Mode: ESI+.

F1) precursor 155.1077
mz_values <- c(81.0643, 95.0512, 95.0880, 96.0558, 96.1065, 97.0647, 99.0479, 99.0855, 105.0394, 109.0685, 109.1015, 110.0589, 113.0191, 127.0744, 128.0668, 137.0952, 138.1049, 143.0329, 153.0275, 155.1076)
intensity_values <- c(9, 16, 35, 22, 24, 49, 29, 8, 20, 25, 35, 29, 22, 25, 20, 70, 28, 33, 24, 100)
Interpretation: Losses from the precursor: CH2O2 to 109.1015. Fragments with one fitting formula: 109.1015 C8H13+, 97.0647 C6H9O+. No formula scored well. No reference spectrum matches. tR 1.7 min.

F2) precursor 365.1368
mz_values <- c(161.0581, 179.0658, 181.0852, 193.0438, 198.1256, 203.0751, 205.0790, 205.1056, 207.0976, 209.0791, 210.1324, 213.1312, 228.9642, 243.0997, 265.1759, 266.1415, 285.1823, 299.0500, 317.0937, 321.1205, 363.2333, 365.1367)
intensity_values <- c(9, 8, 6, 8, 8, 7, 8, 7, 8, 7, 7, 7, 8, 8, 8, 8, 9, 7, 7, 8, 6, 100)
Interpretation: Tentative composition C20H22NaO5+. This ion alone may not settle the call. tR 1.6 min.

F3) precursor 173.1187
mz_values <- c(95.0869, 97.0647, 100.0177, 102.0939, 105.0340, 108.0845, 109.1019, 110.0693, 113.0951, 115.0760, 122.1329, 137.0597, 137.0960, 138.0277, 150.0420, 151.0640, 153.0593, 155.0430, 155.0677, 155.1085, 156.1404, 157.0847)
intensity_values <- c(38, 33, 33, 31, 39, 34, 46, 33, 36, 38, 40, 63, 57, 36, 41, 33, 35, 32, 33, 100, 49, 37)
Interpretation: Losses from the precursor: H2O to 155.1085, 2 H2O to 137.0960, CH2O2 + H2O to 109.1019. Fragments with one fitting formula: 97.0647 C6H9O+. No formula scored well. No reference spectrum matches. tR 1.7 min.

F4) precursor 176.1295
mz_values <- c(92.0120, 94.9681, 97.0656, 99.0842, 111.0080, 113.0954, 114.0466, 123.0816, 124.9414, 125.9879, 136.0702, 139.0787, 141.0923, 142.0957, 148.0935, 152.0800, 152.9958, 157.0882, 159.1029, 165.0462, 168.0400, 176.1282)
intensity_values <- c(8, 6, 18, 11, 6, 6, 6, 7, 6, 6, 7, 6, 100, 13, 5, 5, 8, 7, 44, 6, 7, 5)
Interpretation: Losses from the precursor: NH3 to 159.1029, H2O + NH3 to 141.0923. Tentative composition C8H18NO3+. This scan alone may not settle the call. tR 1.4 min.

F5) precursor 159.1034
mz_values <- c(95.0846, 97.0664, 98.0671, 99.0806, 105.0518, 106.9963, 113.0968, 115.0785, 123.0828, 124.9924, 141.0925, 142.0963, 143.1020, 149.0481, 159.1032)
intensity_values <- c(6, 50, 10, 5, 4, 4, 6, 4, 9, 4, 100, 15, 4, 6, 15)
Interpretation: Losses from the precursor: H2O to 141.0925. No formula scored well. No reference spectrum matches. tR 1.4 min.

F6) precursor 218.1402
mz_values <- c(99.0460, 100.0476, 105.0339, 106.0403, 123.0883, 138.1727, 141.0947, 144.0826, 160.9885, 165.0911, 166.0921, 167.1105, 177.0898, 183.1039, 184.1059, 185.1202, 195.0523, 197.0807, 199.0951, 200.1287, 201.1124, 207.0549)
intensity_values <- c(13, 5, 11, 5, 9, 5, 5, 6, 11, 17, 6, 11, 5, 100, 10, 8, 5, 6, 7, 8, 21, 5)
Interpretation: Losses from the precursor: NH3 to 201.1124. The ion is C10H20NO4+. This scan alone may not settle the call. tR 1.8 min.

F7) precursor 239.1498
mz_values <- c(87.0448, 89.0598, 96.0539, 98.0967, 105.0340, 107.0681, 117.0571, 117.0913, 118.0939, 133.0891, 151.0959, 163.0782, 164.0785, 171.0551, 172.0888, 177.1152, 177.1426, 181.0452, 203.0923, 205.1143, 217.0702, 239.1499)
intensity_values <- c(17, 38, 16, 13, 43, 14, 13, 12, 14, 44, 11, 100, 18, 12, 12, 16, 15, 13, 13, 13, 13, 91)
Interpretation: Fragments with one fitting formula: 117.0913 C6H13O2+, 98.0967 C6H12N+, 89.0598 C4H9O2+. No formula scored well. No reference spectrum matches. tR 1.5 min.

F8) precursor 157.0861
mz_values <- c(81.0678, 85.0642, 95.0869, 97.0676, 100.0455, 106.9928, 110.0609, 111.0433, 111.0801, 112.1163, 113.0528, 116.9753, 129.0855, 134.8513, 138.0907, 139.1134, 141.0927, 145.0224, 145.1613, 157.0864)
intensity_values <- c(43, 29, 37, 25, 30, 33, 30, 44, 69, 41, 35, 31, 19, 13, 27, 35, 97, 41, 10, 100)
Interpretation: Losses from the precursor: CH2O2 to 111.0801, C2H6O to 111.0433. Tentative composition C8H13O3+. Much of the strong signal is not assigned to this ion. tR 1.6 min.

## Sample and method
Sample origin: Homo sapiens
Instrument: maXis
Preparation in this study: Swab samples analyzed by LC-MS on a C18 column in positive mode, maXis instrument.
This injection: method: C18 column, positive mode, maXis; material: skin swab, hand
Title: Surferbiome London
Repository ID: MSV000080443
